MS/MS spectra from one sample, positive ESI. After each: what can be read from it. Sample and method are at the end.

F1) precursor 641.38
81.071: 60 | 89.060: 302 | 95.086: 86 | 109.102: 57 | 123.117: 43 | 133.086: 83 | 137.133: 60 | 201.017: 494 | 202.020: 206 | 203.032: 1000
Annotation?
Fragments with one fitting formula: 137.133 C10H17+, 109.102 C8H13+, 95.086 C7H11+, 89.060 C4H9O2+, 81.071 C6H9+. Often a marker: 89.060 (polyethylene glycol unit); isomers are possible. Observed at 7.0 min.

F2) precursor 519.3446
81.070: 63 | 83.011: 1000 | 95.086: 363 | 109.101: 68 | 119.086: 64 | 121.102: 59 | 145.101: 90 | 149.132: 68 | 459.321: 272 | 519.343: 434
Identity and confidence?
Fragments with one fitting formula: 119.086 C9H11+, 109.101 C8H13+, 95.086 C7H11+, 81.070 C6H9+. Observed at 7.6 min.

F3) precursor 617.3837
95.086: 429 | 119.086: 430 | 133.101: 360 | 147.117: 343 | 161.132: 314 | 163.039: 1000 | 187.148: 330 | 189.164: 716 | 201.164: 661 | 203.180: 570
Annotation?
Fragments with one fitting formula: 119.086 C9H11+, 95.086 C7H11+. Observed at 7.1 min.

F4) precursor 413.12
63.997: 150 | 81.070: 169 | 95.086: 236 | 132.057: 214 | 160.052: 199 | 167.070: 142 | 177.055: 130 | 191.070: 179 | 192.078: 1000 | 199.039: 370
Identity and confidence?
Fragments with one fitting formula: 95.086 C7H11+, 81.070 C6H9+. Observed at 7.9 min.

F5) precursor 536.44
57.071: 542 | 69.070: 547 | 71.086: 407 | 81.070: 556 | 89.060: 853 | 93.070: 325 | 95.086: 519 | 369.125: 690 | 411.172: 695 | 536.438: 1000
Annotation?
Fragments with one fitting formula: 95.086 C7H11+, 93.070 C7H9+, 89.060 C4H9O2+, 81.070 C6H9+, 69.070 C5H9+, 57.071 C4H9+. Often a marker: 89.060 (polyethylene glycol unit); isomers are possible. Observed at 8.6 min.

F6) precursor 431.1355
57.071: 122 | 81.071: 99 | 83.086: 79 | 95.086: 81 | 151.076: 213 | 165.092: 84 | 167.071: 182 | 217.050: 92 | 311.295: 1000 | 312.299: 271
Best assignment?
Fragments with one fitting formula: 167.071 C9H11O3+, 165.092 C10H13O2+, 151.076 C9H11O2+, 95.086 C7H11+. Observed at 8.0 min.

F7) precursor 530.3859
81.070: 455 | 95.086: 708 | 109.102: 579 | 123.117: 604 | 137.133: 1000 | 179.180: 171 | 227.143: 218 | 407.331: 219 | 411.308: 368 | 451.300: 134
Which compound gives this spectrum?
Fragments with one fitting formula: 137.133 C10H17+, 109.102 C8H13+, 95.086 C7H11+, 81.070 C6H9+. Observed at 6.8 min.

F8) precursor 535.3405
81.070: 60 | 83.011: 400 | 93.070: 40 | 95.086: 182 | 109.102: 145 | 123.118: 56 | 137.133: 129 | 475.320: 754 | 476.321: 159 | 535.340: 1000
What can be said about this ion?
Fragments with one fitting formula: 137.133 C10H17+, 109.102 C8H13+, 95.086 C7H11+, 93.070 C7H9+, 81.070 C6H9+. Observed at 6.8 min.

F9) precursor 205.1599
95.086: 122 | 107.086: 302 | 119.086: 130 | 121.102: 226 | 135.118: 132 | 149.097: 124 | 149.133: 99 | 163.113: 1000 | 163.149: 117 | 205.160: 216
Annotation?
Fragments with one fitting formula: 163.149 C12H19+, 163.113 C11H15O+, 149.097 C10H13O+. Observed at 7.0 min.

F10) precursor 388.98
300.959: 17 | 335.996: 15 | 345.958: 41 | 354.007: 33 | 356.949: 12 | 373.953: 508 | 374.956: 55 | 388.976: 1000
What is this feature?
Likely inorganic or metal-containing ion. Estimated probability 0.80. Observed at 6.9 min.

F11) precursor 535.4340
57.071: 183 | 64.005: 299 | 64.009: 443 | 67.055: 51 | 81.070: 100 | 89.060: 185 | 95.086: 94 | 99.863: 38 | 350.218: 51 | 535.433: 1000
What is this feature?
Fragments with one fitting formula: 95.086 C7H11+, 89.060 C4H9O2+, 81.070 C6H9+, 57.071 C4H9+. Often a marker: 89.060 (polyethylene glycol unit); isomers are possible. Observed at 8.6 min.

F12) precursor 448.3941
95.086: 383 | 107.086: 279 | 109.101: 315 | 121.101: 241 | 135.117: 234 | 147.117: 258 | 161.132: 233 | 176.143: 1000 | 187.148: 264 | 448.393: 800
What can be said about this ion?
Fragments with one fitting formula: 109.101 C8H13+, 107.086 C8H11+, 95.086 C7H11+. Observed at 7.9 min.

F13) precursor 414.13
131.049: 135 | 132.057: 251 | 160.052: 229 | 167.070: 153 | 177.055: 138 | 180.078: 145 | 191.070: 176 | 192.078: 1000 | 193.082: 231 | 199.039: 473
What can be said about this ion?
Unassigned. Observed at 7.8 min.

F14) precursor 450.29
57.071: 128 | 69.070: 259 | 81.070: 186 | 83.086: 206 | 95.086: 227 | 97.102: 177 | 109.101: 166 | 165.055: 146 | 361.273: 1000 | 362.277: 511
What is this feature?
Fragments with one fitting formula: 109.101 C8H13+, 97.102 C7H13+, 95.086 C7H11+, 83.086 C6H11+, 81.070 C6H9+, 69.070 C5H9+, 57.071 C4H9+. Observed at 7.2 min.

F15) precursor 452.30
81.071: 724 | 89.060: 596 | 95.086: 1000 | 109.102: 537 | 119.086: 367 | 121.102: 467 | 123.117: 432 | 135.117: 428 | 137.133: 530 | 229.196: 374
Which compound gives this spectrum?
Fragments with one fitting formula: 137.133 C10H17+, 119.086 C9H11+, 109.102 C8H13+, 95.086 C7H11+, 89.060 C4H9O2+, 81.071 C6H9+. Often a marker: 89.060 (polyethylene glycol unit); isomers are possible. Observed at 8.1 min.

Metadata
Sample origin: Euphorbiaceae
Mass spectrometer: Q-Exactive Plus
Preparation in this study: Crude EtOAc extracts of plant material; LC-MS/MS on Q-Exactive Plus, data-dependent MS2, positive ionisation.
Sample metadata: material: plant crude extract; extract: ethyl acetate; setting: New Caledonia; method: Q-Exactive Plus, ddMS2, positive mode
Project: New Caledonian Euphorbiaceae part2
